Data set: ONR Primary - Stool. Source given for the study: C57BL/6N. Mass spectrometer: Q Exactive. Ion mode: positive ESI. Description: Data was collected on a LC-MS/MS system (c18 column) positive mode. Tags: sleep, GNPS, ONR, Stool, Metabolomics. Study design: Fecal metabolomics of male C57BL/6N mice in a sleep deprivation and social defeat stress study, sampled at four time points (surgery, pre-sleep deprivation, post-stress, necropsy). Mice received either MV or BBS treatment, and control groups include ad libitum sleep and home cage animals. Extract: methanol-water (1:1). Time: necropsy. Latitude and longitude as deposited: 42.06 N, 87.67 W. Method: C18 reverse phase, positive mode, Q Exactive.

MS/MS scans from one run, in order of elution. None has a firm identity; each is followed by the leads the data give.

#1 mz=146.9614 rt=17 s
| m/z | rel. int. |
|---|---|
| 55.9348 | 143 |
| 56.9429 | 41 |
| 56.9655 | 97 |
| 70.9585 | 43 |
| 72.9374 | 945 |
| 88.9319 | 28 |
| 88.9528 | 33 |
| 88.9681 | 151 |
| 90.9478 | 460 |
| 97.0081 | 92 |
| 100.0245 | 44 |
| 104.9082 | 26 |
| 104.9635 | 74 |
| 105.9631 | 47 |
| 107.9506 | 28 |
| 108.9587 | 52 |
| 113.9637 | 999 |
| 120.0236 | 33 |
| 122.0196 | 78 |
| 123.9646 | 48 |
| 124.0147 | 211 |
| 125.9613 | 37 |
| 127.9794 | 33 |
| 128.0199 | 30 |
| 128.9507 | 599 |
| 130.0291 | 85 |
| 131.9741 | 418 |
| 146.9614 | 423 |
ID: Reads as inorganic or metal-containing ion.

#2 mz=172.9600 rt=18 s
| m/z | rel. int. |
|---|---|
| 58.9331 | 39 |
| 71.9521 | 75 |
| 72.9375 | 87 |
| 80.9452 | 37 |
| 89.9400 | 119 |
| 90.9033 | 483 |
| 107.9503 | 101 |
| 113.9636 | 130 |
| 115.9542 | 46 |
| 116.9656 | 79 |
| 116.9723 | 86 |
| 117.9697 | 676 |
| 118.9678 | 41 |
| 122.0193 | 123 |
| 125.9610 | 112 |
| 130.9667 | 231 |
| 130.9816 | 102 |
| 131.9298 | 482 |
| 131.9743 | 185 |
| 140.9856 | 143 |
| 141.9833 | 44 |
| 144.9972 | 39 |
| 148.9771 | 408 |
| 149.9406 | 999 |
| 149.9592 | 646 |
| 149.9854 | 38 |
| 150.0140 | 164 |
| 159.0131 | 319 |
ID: Reads as inorganic or metal-containing ion.

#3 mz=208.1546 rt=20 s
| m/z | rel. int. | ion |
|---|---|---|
| 59.0497 | 53 | C3H7O+ (loss of C6H15NO3) |
| 70.0655 | 123 | C4H8N+ (loss of C5H14O4) |
| 70.9161 | 30 |  |
| 74.0603 | 33 | C3H8NO+ (loss of C6H14O3) |
| 75.8847 | 26 |  |
| 84.9598 | 485 |  |
| 88.0758 | 55 | C4H10NO+ (loss of C5H12O3) |
| 96.0810 | 31 | C6H10N+ (loss of C3H12O4) |
| 102.9704 | 63 |  |
| 114.0919 | 31 | C6H12NO+ (loss of C3H10O3) |
| 125.9863 | 51 |  |
| 132.1017 | 46 | C6H14NO2+ (loss of C3H8O2) |
| 143.9972 | 180 |  |
| 146.1176 | 498 | C7H16NO2+ (loss of C2H6O2) |
| 150.1126 | 132 | C6H16NO3+ (loss of C3H6O) |
| 208.1542 | 999 | precursor |
ID: Ion formula probably C9H22NO4+.

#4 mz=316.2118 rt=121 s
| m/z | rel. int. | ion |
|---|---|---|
| 62.0605 | 32 |  |
| 73.9959 | 29 |  |
| 102.0914 | 999 | C5H12NO+ |
| 123.1167 | 161 | C9H15+ (loss of C7H15NO5) |
| 316.2115 | 361 | precursor |
ID: Likely formula C16H29NO5 ([M+H]+, ion C16H30NO5+).

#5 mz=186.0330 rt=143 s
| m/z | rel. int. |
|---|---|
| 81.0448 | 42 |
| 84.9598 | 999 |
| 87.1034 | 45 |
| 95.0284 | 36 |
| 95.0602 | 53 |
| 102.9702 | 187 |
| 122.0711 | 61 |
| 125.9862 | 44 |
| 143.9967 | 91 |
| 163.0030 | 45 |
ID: The ion is C6H8N3O2S+. This scan alone may not settle the call. Much of the strong signal is not assigned to this ion.

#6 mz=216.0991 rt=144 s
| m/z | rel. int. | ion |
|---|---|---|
| 51.0392 | 48 |  |
| 57.9531 | 37 |  |
| 151.9382 | 78 |  |
| 157.0262 | 999 | C8H6NaO2+ (loss of C3H9N) |
| 216.1007 | 73 | precursor |
ID: Ion formula probably C11H15NNaO2+. Another ion of the same compound would help confirm this.

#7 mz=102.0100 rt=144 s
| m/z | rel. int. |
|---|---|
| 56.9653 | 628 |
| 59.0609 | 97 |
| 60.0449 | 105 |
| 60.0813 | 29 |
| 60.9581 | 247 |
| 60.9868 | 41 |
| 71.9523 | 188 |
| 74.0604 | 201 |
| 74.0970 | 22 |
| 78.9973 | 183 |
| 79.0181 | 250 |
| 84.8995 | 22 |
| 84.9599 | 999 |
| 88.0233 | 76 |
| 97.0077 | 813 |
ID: Likely calcium adduct ion: CaCH6N2O+.

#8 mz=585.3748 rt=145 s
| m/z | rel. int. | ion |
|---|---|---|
| 84.0811 | 69 | C5H10N+ |
| 102.0914 | 999 | C5H12NO+ |
| 123.1173 | 159 | C9H15+ |
| 202.0883 | 43 |  |
| 202.1075 | 272 | C9H16NO4+ |
| 259.1008 | 46 | C8H19O9+ |
| 284.1846 | 57 | C15H26NO4+ |
| 504.5448 | 53 |  |
| 585.3706 | 193 | precursor |
ID: Ion formula probably C30H53N2O9+.
Chance of each structure for C30H52N2O9 [M+H]+: CC1(C)CC(OC(=O)CCC(=O)OC2CC(C)(C)N(CCOC(=O)CCC(=O)O)C(C)(C)C2)CC(C)(C)N1CCO (in silico) 0.10 | something else 0.90

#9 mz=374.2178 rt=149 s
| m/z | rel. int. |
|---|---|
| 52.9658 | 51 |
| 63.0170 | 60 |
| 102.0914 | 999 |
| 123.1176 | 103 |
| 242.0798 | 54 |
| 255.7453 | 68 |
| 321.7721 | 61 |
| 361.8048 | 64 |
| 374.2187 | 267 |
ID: Ranked ion formulas (unconfirmed): C18H32NO7+, score 0.45; C19H36NO2S2+, score 0.09.

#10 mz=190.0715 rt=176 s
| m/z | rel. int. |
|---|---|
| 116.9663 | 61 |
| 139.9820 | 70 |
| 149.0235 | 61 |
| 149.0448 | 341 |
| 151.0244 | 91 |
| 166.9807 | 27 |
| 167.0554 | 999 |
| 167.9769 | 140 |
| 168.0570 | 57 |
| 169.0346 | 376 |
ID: Reads as siloxane background ion.

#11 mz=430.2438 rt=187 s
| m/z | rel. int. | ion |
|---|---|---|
| 81.0701 | 73 | C6H9+ |
| 84.0810 | 75 | C5H10N+ tetrahydropyridinium (piperidine type) |
| 99.0439 | 61 | C5H7O2+ |
| 102.0912 | 87 | C5H12NO+ |
| 115.0390 | 134 | C5H7O3+ (*C(=O)CCC(=O)OC) |
| 123.1170 | 216 | C9H15+ |
| 159.0651 | 352 | C7H11O4+ (*CCOC(=O)CCC(=O)OC) |
| 176.0914 | 34 |  |
| 216.1232 | 999 | C10H18NO4+ |
| 217.1269 | 34 |  |
| 430.2433 | 244 | precursor |
ID: Likely COC(=O)CCC(=O)OCCN1C(C)(C)CC(OC(=O)CCC(=O)OC)CC1(C)C (C21H35NO8, [M+H]+).
Chance of each structure for C21H35NO8 [M+H]+: COC(=O)CCC(=O)OCCN1C(C)(C)CC(OC(=O)CCC(=O)OC)CC1(C)C 0.78 | something else 0.22

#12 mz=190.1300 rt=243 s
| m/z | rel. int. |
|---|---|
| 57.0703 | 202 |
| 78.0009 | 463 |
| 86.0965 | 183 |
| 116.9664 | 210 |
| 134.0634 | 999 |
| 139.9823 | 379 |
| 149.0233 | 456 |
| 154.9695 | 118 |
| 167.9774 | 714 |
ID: No annotation.

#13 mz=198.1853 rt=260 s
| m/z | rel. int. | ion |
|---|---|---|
| 55.0549 | 73 | C4H7+ (loss of C8H17NO) |
| 57.0704 | 69 | C4H9+ (loss of C8H15NO) |
| 69.0703 | 267 | C5H9+ (loss of C7H15NO) |
| 74.0967 | 403 | C4H12N+ (loss of C8H12O) |
| 74.9311 | 84 |  |
| 74.9379 | 97 |  |
| 75.9451 | 110 |  |
| 81.0703 | 124 | C6H9+ (loss of C6H15NO) |
| 83.0858 | 383 | C6H11+ (loss of C6H13NO) |
| 91.0543 | 793 | C7H7+ (loss of C5H17NO) |
| 95.0854 | 93 | C7H11+ (loss of C5H13NO) |
| 97.0647 | 69 | C6H9O+ (loss of C6H15N) |
| 97.1012 | 213 | C7H13+ (loss of C5H11NO) |
| 100.0757 | 182 | C5H10NO+ (loss of C7H14) |
| 106.9922 | 54 |  |
| 107.0854 | 77 | C8H11+ (loss of C4H13NO) |
| 113.9636 | 65 |  |
| 115.9641 | 999 |  |
| 116.9616 | 66 |  |
| 121.1015 | 104 | C9H13+ (loss of C3H11NO) |
| 125.0024 | 211 |  |
| 133.9751 | 360 |  |
| 134.0121 | 92 |  |
| 134.9727 | 82 |  |
| 158.0023 | 77 |  |
| 163.1484 | 436 | C12H19+ (loss of H2O + NH3) |
| 181.1589 | 274 | C12H21O+ (loss of NH3) |
| 198.1854 | 413 | precursor |
ID: The ion is C12H24NO+.

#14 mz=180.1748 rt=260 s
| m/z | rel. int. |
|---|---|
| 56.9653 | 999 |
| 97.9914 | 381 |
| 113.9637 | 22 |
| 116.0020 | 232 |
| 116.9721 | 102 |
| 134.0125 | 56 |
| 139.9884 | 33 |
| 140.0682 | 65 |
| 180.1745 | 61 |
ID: The ion is C12H22N+. May be an in-source fragment. Much of the strong signal is not assigned to this ion.

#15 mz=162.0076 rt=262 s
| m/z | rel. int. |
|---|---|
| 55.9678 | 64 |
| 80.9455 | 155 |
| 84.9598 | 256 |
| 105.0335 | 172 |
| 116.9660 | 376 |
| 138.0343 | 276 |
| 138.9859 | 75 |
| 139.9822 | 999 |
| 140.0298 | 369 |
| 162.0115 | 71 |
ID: Reads as inorganic or metal-containing ion.
